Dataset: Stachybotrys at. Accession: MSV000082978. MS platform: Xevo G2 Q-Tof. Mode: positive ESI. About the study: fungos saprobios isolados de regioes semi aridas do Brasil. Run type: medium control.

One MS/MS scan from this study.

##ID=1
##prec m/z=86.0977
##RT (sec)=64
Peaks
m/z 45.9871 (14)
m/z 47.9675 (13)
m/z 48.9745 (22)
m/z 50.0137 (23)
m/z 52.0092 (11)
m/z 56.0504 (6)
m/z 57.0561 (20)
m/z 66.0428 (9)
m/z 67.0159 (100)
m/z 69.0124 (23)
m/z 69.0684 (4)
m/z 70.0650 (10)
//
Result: The ion is C5H12N+. Possibly formed in the source. Some main peaks are unassigned, so the spectrum may be mixed.
